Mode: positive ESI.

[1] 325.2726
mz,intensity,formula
279.2328,999,C18H31O2+ loss of C2H6O
280.2358,285,
261.2243,210,
107.0812,159,
135.1160,135,C10H15+
137.1303,134,C10H17+
95.0813,132,
111.0770,119,
155.1450,112,
109.0994,110,C8H13+
173.1302,104,C13H17+
149.1307,102,C11H17+
156.9871,101,
113.0932,88,
169.1208,88,C10H17O2+
163.1490,86,C12H19+
117.0507,84,
307.2659,84,
ID: Tentative composition C20H37O3+. Retention time: 4.5 min.

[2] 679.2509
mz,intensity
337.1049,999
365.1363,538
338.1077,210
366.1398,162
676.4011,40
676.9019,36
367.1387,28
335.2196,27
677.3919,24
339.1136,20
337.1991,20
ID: Tentative composition C38H40NaO10+. This ion alone may not settle the call. Retention time: 4.5 min.

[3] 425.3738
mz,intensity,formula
322.3107,999,C21H40NO+
323.3155,183,
425.3741,134,precursor
423.2372,31,
324.3164,26,
ID: Tentatively CCCCCCCCC=CCCCCCCCC(=O)NCCC[N+](C)(C)CC(=O)[O-] or a related isomer (C25H48N2O3, [M+H]+). Retention time: 4.5 min.
Structure candidates for C25H48N2O3 [M+H]+, most likely first: CCCCCCCCC=CCCCCCCCC(=O)NCCC[N+](C)(C)CC(=O)[O-], p=0.69 | none of these, p=0.31

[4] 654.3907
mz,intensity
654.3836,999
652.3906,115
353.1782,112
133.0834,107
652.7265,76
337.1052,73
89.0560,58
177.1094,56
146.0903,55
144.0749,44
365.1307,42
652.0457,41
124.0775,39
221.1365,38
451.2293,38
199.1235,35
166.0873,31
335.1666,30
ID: Low-mass fragments fit 146.0903 C5H12N3O2+. Retention time: 4.5 min.

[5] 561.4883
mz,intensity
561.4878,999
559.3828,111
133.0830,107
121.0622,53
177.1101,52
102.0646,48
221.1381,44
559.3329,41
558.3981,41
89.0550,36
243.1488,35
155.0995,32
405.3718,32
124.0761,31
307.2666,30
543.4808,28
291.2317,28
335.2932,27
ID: Tentative composition C36H65O4+. This scan alone may not settle the call. Retention time: 4.5 min.

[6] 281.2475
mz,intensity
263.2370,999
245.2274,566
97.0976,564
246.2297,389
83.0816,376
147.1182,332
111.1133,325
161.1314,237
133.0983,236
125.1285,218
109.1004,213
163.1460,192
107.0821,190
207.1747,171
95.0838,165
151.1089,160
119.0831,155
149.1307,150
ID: The ion is C18H33O2+. This scan alone may not settle the call. Much of the strong signal is not assigned to this ion. Retention time: 4.5 min.

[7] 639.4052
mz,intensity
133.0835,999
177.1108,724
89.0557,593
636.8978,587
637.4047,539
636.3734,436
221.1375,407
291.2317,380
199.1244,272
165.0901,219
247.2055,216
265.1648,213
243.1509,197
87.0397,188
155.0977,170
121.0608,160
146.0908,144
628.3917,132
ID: Unassigned. Retention time: 4.6 min.

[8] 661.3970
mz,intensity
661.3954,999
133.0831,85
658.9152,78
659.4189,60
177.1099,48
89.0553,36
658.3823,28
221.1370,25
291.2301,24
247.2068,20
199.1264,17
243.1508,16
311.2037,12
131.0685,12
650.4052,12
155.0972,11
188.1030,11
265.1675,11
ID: Tentative composition C30H61O15+. Retention time: 4.6 min.

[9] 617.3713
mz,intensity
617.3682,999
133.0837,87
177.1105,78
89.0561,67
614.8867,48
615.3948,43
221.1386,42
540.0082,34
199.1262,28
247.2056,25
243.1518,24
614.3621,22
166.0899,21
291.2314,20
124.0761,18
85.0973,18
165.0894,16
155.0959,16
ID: Tentative composition C28H57O14+. This scan alone may not settle the call. Retention time: 4.7 min.

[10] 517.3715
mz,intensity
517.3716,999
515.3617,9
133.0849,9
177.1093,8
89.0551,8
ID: Tentative composition C26H54NaO8+. This scan alone may not settle the call. Retention time: 4.7 min.

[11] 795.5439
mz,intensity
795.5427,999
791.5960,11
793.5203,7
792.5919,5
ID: Tentative composition C39H80NaO14+. This ion alone may not settle the call. Retention time: 4.8 min.

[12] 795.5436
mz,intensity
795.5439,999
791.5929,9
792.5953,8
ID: Tentative composition C39H80NaO14+. This ion alone may not settle the call. Retention time: 4.8 min.

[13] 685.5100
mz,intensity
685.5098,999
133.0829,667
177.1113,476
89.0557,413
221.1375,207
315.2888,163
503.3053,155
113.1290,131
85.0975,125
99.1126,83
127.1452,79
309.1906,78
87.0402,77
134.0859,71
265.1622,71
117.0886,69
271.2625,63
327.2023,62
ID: Tentative composition C35H73O12+. This scan alone may not settle the call. Retention time: 4.8 min.

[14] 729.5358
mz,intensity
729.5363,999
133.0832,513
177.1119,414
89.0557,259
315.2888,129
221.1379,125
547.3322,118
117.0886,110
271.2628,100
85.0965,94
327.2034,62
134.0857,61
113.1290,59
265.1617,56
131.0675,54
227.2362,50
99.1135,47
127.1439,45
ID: Tentative composition C37H77O13+. This scan alone may not settle the call. Retention time: 4.8 min.

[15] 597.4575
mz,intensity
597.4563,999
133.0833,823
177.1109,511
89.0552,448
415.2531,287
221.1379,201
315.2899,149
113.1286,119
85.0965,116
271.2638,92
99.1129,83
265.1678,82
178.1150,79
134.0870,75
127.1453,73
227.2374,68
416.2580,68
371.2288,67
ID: Likely formula C31H64O10 ([M+H]+, ion C31H65O10+). Retention time: 4.8 min.

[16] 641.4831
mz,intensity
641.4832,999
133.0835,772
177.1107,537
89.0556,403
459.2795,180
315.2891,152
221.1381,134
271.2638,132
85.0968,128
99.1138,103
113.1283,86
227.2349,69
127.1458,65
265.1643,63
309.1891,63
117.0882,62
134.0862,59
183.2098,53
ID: The ion is C33H69O11+. Retention time: 4.9 min.

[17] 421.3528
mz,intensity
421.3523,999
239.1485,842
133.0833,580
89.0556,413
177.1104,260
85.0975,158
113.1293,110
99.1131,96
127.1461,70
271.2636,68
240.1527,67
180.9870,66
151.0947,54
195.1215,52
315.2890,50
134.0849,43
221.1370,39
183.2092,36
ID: Likely formula C23H48O6 ([M+H]+, ion C23H49O6+). Retention time: 4.9 min.

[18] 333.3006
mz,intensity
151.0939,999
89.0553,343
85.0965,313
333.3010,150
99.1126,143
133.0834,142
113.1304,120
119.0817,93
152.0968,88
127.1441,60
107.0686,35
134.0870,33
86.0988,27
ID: Tentative composition C19H41O4+. This scan alone may not settle the call. Much of the strong signal is not assigned to this ion. Retention time: 4.9 min.

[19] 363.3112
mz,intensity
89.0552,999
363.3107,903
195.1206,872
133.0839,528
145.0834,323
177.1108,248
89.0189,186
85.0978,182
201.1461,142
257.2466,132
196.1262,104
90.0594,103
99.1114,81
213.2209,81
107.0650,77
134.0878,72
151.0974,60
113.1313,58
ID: The ion is C20H43O5+. This scan alone may not settle the call. Retention time: 4.9 min.

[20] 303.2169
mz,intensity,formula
145.0839,999,C7H13O3+
89.0193,839,
201.1483,114,C11H21O3+
146.0864,62,
219.1600,54,C11H23O4+ loss of C5H8O
173.0792,32,
107.0301,27,
90.0221,22,
202.1476,22,
ID: Likely dibutyl 2-butoxybutanedioate, CCCCOC(=O)CC(OCCCC)C(=O)OCCCC (C16H30O5, [M+H]+). Retention time: 4.9 min.
Structure candidates for C16H30O5 [M+H]+, most likely first: dibutyl 2-butoxybutanedioate, CCCCOC(=O)CC(OCCCC)C(=O)OCCCC, p=0.72 | bis(2-methylpropyl) 2-(2-methylpropoxy)butanedioate, CC(C)COC(=O)CC(OCC(C)C)C(=O)OCC(C)C, p=0.03 | none of these, p=0.25

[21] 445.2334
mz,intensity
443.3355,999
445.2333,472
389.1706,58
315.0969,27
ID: Tentative composition C20H39NaO7P+. Much of the strong signal is not assigned to this ion. Retention time: 4.9 min.

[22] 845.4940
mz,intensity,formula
423.2513,999,
180.9884,356,C4H6O6P+
424.2556,220,
237.0521,205,
367.1884,174,
293.1149,144,
349.1782,114,
311.1258,101,
198.9991,66,C4H8O7P+
368.1918,35,
425.2587,30,
255.0629,28,
294.1205,28,
445.2345,21,
ID: Tentative composition C40H79O14P2+. Retention time: 4.9 min.

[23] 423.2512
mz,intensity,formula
180.9884,999,C4H6O6P+
237.0523,407,C8H14O6P+
198.9991,285,C4H8O7P+
423.2512,277,precursor
293.1152,227,C12H22O6P+
311.1252,225,C12H24O7P+
367.1885,224,C16H32O7P+ loss of C4H8
162.9771,104,C4H4O5P+
349.1780,99,C16H30O6P+ loss of C4H10O
421.3529,85,
152.9923,79,
239.1478,76,
255.0629,75,C8H16O7P+
133.0838,63,C6H13O3+
368.1908,39,
181.9907,36,
134.9812,36,
89.0557,35,
ID: Likely dibutyl 2-dibutoxyphosphorylbutanedioate, CCCCOC(=O)CC(C(=O)OCCCC)P(=O)(OCCCC)OCCCC (C20H39O7P, [M+H]+). Retention time: 5.0 min.
Structure candidates for C20H39O7P [M+H]+, most likely first: dibutyl 2-dibutoxyphosphorylbutanedioate, CCCCOC(=O)CC(C(=O)OCCCC)P(=O)(OCCCC)OCCCC, p=0.76 | none of these, p=0.24

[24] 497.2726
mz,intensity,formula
497.2728,999,precursor
441.2108,50,C20H34NaO9+ loss of C4H8
479.3964,46,
283.1737,26,C12H27O7+
495.3326,25,
442.2110,20,
395.1988,13,C19H32NaO7+
480.4012,12,
367.2136,10,C20H31O6+
423.2013,9,C20H32NaO8+ loss of C4H10O
494.3198,8,
177.1111,7,C8H17O4+
495.2857,6,
385.1501,6,
424.2060,6,
221.1530,5,C14H21O2+
481.3824,5,
ID: Likely formula C24H42O9 ([M+Na]+, ion C24H42NaO9+). Class: Carboxylic acids and derivatives. This ion alone may not settle the call. Retention time: 5.0 min.

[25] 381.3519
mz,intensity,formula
381.3526,999,precursor
145.0998,201,C11H13+
159.1151,116,C12H15+
161.1298,92,
81.0647,86,
133.1003,77,C10H13+
147.1154,69,C11H15+
173.1307,54,C13H17+
175.1496,54,
287.2753,46,
199.1473,45,C15H19+
187.1461,43,C14H19+
95.0815,40,
123.1150,40,C9H15+
247.2458,40,
241.1951,38,C18H25+
261.2562,36,C19H33+
185.1290,35,
ID: Tentative composition C28H45+. Retention time: 5.1 min.

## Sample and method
Source: Homo sapiens
Acquired on: maXis
Clinical group: healthy
Material: skin
Study: DrugMetabolism
